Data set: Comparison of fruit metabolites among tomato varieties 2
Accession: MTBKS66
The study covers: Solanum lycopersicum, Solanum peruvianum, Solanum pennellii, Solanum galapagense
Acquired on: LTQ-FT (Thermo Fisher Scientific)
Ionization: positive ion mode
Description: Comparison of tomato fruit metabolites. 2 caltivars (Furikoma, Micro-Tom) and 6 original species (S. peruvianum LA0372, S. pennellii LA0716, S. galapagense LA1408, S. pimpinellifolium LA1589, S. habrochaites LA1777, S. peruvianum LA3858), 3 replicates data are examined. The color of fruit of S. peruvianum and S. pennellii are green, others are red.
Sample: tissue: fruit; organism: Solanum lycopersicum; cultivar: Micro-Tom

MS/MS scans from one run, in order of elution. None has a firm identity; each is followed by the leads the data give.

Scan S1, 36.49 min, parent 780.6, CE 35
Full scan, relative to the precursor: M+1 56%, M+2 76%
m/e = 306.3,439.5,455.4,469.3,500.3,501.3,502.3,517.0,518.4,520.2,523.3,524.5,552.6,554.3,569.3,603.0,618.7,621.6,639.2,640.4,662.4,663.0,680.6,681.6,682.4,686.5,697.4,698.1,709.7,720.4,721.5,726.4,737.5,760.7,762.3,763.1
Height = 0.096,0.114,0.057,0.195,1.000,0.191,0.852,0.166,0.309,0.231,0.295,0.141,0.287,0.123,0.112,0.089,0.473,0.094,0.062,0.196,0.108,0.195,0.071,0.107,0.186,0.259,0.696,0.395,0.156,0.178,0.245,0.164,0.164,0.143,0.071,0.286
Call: Ion formula probably C42H80NNaO8P+. Another ion of the same compound would help confirm this.

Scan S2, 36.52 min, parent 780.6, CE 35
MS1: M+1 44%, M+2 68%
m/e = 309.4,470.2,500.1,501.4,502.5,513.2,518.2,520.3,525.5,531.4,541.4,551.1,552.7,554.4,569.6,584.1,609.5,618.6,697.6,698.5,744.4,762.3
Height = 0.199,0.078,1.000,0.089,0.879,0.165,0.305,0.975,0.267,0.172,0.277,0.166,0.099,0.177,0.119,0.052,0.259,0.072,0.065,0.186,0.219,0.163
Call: Ion formula probably C42H80NNaO8P+. Another ion of the same compound would help confirm this.

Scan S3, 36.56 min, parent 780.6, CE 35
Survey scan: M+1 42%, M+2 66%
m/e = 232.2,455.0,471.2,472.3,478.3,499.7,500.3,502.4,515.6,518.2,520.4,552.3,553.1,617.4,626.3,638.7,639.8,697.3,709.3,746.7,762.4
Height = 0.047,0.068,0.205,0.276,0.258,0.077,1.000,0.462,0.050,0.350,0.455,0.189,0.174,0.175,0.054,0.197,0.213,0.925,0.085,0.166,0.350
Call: Ion formula probably C42H80NNaO8P+. Another ion of the same compound would help confirm this.

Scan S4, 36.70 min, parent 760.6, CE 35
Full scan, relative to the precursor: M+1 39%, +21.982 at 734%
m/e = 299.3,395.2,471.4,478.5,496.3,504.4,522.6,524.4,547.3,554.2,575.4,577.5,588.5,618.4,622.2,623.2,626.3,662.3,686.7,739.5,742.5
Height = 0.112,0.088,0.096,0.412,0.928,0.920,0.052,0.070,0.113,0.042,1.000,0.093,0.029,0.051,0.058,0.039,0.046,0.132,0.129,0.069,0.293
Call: Ion formula probably C42H83NO8P+.

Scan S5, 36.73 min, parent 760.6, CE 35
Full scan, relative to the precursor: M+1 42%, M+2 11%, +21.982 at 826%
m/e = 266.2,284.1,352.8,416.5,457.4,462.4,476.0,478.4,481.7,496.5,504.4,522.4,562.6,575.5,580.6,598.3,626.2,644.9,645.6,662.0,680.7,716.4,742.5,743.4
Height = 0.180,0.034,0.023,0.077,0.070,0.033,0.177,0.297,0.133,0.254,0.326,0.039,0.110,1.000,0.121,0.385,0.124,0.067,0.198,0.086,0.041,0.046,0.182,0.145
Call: A weak lead: PC 34:1, C42H83NO8P, [M]+.

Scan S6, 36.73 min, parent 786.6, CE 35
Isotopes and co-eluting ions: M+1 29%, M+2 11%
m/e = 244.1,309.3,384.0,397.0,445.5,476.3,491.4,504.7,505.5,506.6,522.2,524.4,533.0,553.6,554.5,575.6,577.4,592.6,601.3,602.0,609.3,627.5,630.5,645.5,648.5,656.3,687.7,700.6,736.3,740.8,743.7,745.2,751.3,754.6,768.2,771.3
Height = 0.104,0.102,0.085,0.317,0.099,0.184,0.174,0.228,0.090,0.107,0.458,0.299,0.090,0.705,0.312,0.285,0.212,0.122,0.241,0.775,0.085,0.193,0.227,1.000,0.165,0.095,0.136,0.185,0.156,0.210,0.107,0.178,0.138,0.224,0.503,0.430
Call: A weak lead: PC 36:2, C44H85NO8P, [M]+.

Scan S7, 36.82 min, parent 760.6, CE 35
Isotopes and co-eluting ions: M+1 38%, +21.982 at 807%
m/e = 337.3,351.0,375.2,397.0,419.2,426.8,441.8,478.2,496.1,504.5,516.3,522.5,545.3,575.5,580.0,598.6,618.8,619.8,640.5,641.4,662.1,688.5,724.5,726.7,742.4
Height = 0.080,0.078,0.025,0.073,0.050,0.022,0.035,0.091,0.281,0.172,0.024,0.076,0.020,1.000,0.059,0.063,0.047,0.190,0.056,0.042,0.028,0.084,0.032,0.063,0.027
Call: Ion formula probably C42H83NO8P+.

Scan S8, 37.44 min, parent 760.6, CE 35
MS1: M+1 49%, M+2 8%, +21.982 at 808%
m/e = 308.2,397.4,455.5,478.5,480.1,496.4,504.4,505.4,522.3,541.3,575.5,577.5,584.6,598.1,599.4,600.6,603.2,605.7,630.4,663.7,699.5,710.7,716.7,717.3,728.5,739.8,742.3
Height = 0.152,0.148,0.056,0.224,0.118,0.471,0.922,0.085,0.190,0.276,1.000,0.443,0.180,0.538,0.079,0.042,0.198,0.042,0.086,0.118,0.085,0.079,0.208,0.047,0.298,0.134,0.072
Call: Ion formula probably C42H83NO8P+.
